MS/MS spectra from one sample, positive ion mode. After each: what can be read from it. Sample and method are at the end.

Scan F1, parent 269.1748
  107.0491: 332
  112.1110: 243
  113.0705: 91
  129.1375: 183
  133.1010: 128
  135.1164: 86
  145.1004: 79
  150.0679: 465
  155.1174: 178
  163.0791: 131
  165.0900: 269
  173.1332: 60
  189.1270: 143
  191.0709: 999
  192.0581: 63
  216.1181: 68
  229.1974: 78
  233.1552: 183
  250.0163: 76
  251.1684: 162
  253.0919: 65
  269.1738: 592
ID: C15H25O4+; most likely C15H24O4 as [M+H]+. No structure assigned. Observed at 2.4 min.

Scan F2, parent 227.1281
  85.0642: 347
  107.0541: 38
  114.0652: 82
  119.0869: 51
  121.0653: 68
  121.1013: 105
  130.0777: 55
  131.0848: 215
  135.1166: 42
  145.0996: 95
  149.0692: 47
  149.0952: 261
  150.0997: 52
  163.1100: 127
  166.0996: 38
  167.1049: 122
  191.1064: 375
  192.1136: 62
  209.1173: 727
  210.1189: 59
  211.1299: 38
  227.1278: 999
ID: Tentatively 12-hydroxyjasmonic acid, O=C(O)CC1CCC(=O)C1CC=CCCO or a related isomer (C12H18O4, [M+H]+). Confidence 0.69. Observed at 2.4 min.
Peak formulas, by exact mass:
- 85.0642 C5H9O+ loss of C7H10O3
- 121.0653 C8H9O+ loss of C4H10O3
- 121.1013 C9H13+ loss of C3H6O4
- 131.0848 C10H11+ loss of C2H8O4
- 135.1166 C10H15+ loss of C2H4O4
- 149.0952 C10H13O+ loss of C2H6O3
- 191.1064 C12H15O2+ loss of 2 H2O
- 209.1173 C12H17O3+ loss of H2O
- 227.1278 C12H19O4+ precursor
Candidates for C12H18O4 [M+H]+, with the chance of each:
- 45% 12-hydroxyjasmonic acid, O=C(O)CC1CCC(=O)C1CC=CCCO
- 3% 4'-hydroxyjasmonic acid, CC(O)C=CCC1C(=O)CCC1CC(=O)O
- 52% none of these

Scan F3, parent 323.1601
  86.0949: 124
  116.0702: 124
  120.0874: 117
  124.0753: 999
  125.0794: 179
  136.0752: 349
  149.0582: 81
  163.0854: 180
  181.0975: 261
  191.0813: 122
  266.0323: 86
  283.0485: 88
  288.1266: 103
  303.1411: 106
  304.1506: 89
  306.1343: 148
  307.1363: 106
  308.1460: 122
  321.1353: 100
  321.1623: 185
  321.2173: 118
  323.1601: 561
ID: C16H23N2O5+; most likely C16H22N2O5 as [M+H]+. No structure assigned. Confidence 0.75. Observed at 2.4 min.
Peak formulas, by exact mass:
- 116.0702 C5H10NO2+
- 124.0753 C7H10NO+ loss of C9H13NO4
- 136.0752 C8H10NO+ loss of C8H13NO4
- 163.0854 C9H11N2O+ loss of C7H12O4
- 181.0975 C9H13N2O2+ loss of C7H10O3
- 191.0813 C10H11N2O2+ loss of C6H12O3
- 306.1343 C16H20NO5+ loss of NH3
- 323.1601 C16H23N2O5+ precursor

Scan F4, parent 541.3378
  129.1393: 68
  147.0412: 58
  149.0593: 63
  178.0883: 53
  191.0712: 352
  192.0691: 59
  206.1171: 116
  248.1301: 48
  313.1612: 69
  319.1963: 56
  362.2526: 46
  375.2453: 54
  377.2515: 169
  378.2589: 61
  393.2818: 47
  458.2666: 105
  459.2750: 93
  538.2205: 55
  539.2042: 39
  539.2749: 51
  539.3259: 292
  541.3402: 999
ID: Best ion formula, uncertain: C30H45N4O5+. This scan alone may not settle the call. Observed at 2.4 min.

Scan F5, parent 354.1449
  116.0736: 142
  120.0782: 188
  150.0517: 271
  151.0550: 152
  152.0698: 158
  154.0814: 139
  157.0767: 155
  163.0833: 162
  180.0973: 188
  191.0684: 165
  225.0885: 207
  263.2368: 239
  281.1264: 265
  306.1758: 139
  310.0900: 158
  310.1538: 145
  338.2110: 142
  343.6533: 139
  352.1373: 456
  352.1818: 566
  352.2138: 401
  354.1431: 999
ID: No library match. No formula scored well. Mass differences fit CO2 to 310.1538. Observed at 2.4 min.

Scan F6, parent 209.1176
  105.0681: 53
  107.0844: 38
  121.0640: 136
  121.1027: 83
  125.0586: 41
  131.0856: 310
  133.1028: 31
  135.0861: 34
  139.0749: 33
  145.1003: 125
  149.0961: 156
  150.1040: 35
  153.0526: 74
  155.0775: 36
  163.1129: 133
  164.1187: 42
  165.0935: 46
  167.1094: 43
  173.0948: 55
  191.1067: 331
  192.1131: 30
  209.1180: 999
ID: Ion formula C12H17O3+; adduct and structure open. Confidence 1.00. Observed at 2.4 min.
Peak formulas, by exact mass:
- 107.0844 C8H11+ loss of C4H6O3
- 121.0640 C8H9O+ loss of C4H8O2
- 125.0586 C7H9O2+ loss of C5H8O
- 131.0856 C10H11+ loss of C2H6O3
- 139.0749 C8H11O2+ loss of C4H6O
- 145.1003 C11H13+ loss of CH2O2 + H2O
- 149.0961 C10H13O+ loss of C2H4O2
- 150.1040 C10H14O+•
- 173.0948 C12H13O+ loss of 2 H2O
- 191.1067 C12H15O2+ loss of H2O
- 209.1180 C12H17O3+ precursor

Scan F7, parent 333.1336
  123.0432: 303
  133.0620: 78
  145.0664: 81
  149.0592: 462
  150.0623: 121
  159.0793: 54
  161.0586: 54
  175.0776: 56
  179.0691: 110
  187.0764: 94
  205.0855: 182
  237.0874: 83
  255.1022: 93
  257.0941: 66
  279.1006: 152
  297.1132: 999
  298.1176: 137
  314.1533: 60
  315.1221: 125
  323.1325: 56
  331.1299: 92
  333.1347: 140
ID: Best ion formula, uncertain: C18H21O6+. This scan alone may not settle the call. Confidence 0.82. Observed at 2.5 min.
Peak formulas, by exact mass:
- 123.0432 C7H7O2+
- 149.0592 C9H9O2+ loss of C9H12O4
- 159.0793 C11H11O+ loss of C7H10O5
- 161.0586 C10H9O2+ loss of C8H12O4
- 179.0691 C10H11O3+ loss of C8H10O3
- 205.0855 C12H13O3+ loss of C6H8O3
- 255.1022 C16H15O3+ loss of C2H6O3
- 279.1006 C18H15O3+ loss of 3 H2O
- 297.1132 C18H17O4+ loss of 2 H2O
- 315.1221 C18H19O5+ loss of H2O
- 333.1347 C18H21O6+ precursor

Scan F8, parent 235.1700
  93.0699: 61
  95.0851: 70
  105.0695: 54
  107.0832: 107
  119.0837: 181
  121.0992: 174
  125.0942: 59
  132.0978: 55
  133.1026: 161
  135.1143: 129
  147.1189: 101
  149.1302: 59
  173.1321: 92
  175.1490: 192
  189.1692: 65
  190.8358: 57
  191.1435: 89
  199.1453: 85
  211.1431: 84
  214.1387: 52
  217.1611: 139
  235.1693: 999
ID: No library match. No formula scored well. Mass differences fit C2H4O2 to 175.1490. Small ions: 173.1321 C13H17+, 105.0695 C8H9+, 95.0851 C7H11+, 93.0699 C7H9+. Observed at 2.5 min.

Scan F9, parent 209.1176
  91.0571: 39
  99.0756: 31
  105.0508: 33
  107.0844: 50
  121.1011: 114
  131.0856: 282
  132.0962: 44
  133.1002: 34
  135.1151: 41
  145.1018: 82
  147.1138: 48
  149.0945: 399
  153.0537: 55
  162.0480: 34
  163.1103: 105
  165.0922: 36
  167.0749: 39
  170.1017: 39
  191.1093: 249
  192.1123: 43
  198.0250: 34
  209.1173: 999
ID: Ion formula C12H17O3+; adduct and structure open. Observed at 2.5 min.

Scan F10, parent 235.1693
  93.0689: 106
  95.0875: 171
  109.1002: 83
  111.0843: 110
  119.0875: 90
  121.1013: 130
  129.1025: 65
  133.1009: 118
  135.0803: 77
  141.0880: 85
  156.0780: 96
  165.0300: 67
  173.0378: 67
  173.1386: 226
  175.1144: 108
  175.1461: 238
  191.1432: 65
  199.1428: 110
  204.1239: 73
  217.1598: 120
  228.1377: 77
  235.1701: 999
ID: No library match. No formula scored well. Small ions: 133.1009 C10H13+, 121.1013 C9H13+, 109.1002 C8H13+, 93.0689 C7H9+. Observed at 2.5 min.

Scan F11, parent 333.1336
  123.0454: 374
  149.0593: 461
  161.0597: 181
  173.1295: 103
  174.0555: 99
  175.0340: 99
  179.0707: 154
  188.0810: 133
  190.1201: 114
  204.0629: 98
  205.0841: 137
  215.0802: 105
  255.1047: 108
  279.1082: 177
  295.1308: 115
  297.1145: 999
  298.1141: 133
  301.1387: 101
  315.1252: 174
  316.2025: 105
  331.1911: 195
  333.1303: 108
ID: Best ion formula, uncertain: C18H21O6+. Observed at 2.5 min.

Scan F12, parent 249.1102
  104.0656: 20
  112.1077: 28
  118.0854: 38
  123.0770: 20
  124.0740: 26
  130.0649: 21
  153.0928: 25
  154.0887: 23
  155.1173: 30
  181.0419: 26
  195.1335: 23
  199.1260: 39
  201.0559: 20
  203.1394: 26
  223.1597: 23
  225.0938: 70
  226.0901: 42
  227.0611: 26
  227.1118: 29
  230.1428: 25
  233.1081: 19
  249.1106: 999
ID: Ion formula C12H18NaO4+; adduct and structure open. Another ion of the same compound would help confirm this. Observed at 2.5 min.

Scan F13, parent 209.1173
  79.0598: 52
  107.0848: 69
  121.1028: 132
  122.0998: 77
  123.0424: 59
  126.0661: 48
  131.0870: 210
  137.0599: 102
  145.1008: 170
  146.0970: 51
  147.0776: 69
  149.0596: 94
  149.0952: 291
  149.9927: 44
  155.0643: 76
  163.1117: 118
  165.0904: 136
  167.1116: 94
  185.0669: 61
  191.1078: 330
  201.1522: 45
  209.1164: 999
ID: C12H17O3+; most likely C12H16O3 as [M+H]+. No structure assigned. Observed at 2.5 min.

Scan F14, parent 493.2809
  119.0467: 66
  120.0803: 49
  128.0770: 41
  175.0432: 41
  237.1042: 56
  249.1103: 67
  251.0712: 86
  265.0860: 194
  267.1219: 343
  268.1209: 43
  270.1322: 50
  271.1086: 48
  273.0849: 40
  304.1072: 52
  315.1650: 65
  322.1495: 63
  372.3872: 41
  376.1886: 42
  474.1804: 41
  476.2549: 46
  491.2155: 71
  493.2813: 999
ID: Tentatively O=C1C2c3cc(ccc3OC2c2ccc(O)cc2)C2CC(O)=NCCCN1CCCCNCCCN2 or a related isomer (C28H36N4O4, [M+H]+). This scan alone may not settle the call. Confidence 0.51. Observed at 2.5 min.
Peak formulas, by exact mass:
- 119.0467 C6H5N3+•
- 120.0803 C8H10N+
- 251.0712 C16H11O3+
- 265.0860 C17H13O3+
- 267.1219 C12H17N3O4+•
- 268.1209 C16H16N2O2+•
- 270.1322 C11H18N4O4+•
- 271.1086 C15H15N2O3+
- 273.0849 C14H13N2O4+
- 304.1072 C18H14N3O2+ loss of C10H23NO2
- 476.2549 C28H34N3O4+ loss of NH3
- 493.2813 C28H37N4O4+ precursor
Candidates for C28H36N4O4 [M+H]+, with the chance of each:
- 28% O=C1C2c3cc(ccc3OC2c2ccc(O)cc2)C2CC(O)=NCCCN1CCCCNCCCN2
- 10% O=C1CC2NCCCNCCCCN(CCCN1)C(=O)C=Cc1ccc(O)c(c1)Oc1ccc2cc1
- 9% O=C1CC2NCCCNCCCCN(CCCN1)C(=O)C1c3c(cccc32)OC1c1ccc(O)cc1
- 5% O=C1CC2NCCCCNCCCN(CCCN1)C(=O)C1c3cc2ccc3OC1c1ccc(O)cc1
- 48% none of these

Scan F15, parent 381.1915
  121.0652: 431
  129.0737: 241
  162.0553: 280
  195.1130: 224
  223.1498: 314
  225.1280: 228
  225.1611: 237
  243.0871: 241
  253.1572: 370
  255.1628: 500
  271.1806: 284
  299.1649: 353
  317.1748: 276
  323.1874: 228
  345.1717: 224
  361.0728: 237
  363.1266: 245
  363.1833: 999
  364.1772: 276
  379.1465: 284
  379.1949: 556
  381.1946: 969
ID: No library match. No formula scored well. Mass differences fit CH2O2 + H2O to 317.1748. Small ions: 121.0652 C8H9O+. Observed at 2.5 min.

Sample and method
Organism: Mus musculus
Mass spectrometer: maXis
Preparation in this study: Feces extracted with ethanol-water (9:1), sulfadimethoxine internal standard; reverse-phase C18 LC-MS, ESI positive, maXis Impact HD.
Sample: health: no IgA; strain: FVB; material: feces; time: 4 months; method: reverse phase C18, ESI positive, maXis Impact HD; treatment: normal chow diet; antibiotics: none; extract: ethanol-water (9:1)
Study: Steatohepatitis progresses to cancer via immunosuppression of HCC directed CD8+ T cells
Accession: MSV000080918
